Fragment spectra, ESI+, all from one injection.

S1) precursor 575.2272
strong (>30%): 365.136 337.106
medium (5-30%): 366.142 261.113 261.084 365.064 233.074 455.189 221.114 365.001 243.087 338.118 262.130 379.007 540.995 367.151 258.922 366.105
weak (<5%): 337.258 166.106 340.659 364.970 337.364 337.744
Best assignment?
C31H36NaO9+; most likely C31H36O9 as [M+Na]+. No structure assigned. A better scan would help confirm this. Retention 7.0 min.
Assigned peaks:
  m/z 221.114 C11H18NaO3+
  m/z 243.087 C11H15O6+
  m/z 261.113 C15H17O4+
  m/z 455.189 C29H27O5+

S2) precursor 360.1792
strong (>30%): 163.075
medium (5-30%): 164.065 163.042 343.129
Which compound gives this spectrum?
The ion is C20H26NO5+. A better scan would help confirm this. Retention 7.1 min.
Assigned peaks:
  m/z 163.075 C10H11O2+

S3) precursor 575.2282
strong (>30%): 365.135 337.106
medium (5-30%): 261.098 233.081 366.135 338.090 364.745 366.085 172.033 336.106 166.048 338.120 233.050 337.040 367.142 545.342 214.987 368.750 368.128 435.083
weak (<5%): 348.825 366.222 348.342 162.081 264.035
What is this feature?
C31H36NaO9+; most likely C31H36O9 as [M+Na]+. No structure assigned. A better scan would help confirm this. Retention 7.1 min.
Assigned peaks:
  m/z 233.081 C13H13O4+
  m/z 261.098 C11H17O7+
  m/z 367.142 C18H23O8+

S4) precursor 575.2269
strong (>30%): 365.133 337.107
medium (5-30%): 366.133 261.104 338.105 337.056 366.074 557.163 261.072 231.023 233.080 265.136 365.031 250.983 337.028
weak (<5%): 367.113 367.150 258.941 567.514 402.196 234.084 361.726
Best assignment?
C31H36NaO9+; most likely C31H36O9 as [M+Na]+. No structure assigned. A better scan would help confirm this. Retention 7.2 min.
Assigned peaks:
  m/z 365.133 C20H22NaO5+

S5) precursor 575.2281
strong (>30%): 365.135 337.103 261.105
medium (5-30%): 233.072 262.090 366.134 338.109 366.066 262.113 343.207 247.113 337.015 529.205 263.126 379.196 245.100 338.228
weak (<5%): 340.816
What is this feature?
C31H36NaO9+; most likely C31H36O9 as [M+Na]+. No structure assigned. Retention 7.2 min.

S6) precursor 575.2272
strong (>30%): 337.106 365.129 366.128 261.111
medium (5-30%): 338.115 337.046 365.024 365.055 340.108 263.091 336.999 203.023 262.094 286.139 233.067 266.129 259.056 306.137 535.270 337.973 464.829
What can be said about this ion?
C31H36NaO9+; most likely C31H36O9 as [M+Na]+. No structure assigned. A better scan would help confirm this. Retention 7.3 min.
Assigned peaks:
  m/z 233.067 C9H13O7+
  m/z 365.024 C17H10NaO8+

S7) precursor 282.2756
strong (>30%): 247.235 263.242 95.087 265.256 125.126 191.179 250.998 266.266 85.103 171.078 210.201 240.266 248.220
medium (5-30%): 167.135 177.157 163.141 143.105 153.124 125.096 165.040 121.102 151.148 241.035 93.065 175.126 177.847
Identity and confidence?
Mass differences fit C2H2O to 240.266. Retention 7.3 min.

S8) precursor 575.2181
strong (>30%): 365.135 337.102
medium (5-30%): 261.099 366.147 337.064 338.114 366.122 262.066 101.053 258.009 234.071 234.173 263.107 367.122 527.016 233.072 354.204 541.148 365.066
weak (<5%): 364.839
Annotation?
C31H36NaO9+; most likely C31H36O9 as [M+Na]+. No structure assigned. A better scan would help confirm this. Retention 7.3 min.
Assigned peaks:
  m/z 261.099 C11H17O7+
  m/z 337.064 C17H14NaO6+
  m/z 337.102 C18H18NaO5+

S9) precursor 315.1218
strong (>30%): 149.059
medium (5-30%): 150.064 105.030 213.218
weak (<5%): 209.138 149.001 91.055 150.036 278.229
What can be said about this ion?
Tentatively Diethylene glycol dibenzoate, O=C(OCCOCCOC(=O)c1ccccc1)c1ccccc1 (C18H18O5, [M+H]+). A better scan would help confirm this. Retention 7.4 min.
Structure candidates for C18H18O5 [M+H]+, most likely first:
  Diethylene glycol dibenzoate, O=C(OCCOCCOC(=O)c1ccccc1)c1ccccc1, p=0.69
  not listed, p=0.31
Assigned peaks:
  m/z 91.055 C7H7+
  m/z 149.059 C9H9O2+

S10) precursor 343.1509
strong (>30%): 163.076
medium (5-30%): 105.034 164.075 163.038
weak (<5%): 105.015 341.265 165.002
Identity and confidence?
Likely Di(propylene glycol) dibenzoate, CC(COCC(C)OC(=O)c1ccccc1)OC(=O)c1ccccc1 (C20H22O5, [M+H]+). A better scan would help confirm this. Retention 7.5 min.
Structure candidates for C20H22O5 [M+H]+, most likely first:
  Di(propylene glycol) dibenzoate, CC(COCC(C)OC(=O)c1ccccc1)OC(=O)c1ccccc1, p=0.74
  not listed, p=0.26
Assigned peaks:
  m/z 105.034 C7H5O+ benzoyl
  m/z 163.038 C9H7O3+
  m/z 163.076 C10H11O2+ (*CC(C)OC(=O)c1ccccc1)

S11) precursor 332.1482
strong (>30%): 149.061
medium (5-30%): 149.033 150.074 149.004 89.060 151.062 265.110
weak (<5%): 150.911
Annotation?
Ion formula probably C18H22NO5+. Retention 7.6 min.
Assigned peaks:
  m/z 149.061 C9H9O2+

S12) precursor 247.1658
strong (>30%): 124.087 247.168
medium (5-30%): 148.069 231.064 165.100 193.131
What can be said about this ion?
Ion formula probably C12H19N6+. A better scan would help confirm this. Retention 7.6 min.
Assigned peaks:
  m/z 124.087 C6H10N3+
  m/z 247.168 C12H19N6+ precursor

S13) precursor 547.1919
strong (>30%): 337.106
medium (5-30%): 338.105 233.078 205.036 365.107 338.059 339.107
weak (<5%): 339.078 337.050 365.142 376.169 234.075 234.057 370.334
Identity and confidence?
Tentative formulas, best first: C26H31N2O11+, score 0.09. Retention 7.6 min.

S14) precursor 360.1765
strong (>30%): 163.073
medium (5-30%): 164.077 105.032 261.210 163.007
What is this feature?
Tentatively Di(propylene glycol) dibenzoate, CC(COCC(C)OC(=O)c1ccccc1)OC(=O)c1ccccc1 (C20H22O5, [M+NH4]+). Retention 7.6 min.
Structure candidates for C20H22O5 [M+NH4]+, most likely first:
  Di(propylene glycol) dibenzoate, CC(COCC(C)OC(=O)c1ccccc1)OC(=O)c1ccccc1, p=0.62
  2-(2-benzoyloxypropoxy)propyl benzoate, CC(COC(=O)c1ccccc1)OCC(C)OC(=O)c1ccccc1, p=0.14
  2-(1-benzoyloxypropan-2-yloxy)propyl benzoate, CC(COC(=O)c1ccccc1)OC(C)COC(=O)c1ccccc1, p=0.06
  3-(3-benzoyloxypropoxy)propyl benzoate, O=C(OCCCOCCCOC(=O)c1ccccc1)c1ccccc1, p=0.04
  not listed, p=0.14
Assigned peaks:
  m/z 105.032 C7H5O+
  m/z 163.073 C10H11O2+

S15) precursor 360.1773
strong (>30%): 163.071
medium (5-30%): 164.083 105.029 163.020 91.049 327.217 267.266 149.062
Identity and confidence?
The ion is C20H26NO5+. A better scan would help confirm this. Some main peaks are unassigned, so the spectrum may be mixed. Retention 7.7 min.

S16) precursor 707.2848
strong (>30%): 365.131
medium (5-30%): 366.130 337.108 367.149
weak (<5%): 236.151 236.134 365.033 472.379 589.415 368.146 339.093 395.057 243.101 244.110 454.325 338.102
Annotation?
Tentative formulas, best first: C28H52O18P+, score 0.08. Retention 7.8 min.

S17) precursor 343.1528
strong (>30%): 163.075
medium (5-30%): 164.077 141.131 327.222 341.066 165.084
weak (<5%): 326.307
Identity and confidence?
Likely Di(propylene glycol) dibenzoate, CC(COCC(C)OC(=O)c1ccccc1)OC(=O)c1ccccc1 (C20H22O5, [M+H]+). Retention 8.0 min.
Structure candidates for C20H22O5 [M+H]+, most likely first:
  Di(propylene glycol) dibenzoate, CC(COCC(C)OC(=O)c1ccccc1)OC(=O)c1ccccc1, p=0.71
  not listed, p=0.29
Assigned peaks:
  m/z 163.075 C10H11O2+ (*CC(C)OC(=O)c1ccccc1)

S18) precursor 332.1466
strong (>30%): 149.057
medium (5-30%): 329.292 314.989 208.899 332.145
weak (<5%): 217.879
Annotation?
The ion is C18H22NO5+. A better scan would help confirm this. Some main peaks are unassigned, so the spectrum may be mixed. Retention 8.1 min.

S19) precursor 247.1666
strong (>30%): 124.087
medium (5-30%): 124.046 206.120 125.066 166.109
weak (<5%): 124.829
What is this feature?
Ion formula probably C12H19N6+. A better scan would help confirm this. Retention 8.1 min.
Assigned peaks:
  m/z 124.087 C6H10N3+
  m/z 166.109 C7H12N5+ (loss of C5H7N)

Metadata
Acquired on: maXis
Run type: blank
Method: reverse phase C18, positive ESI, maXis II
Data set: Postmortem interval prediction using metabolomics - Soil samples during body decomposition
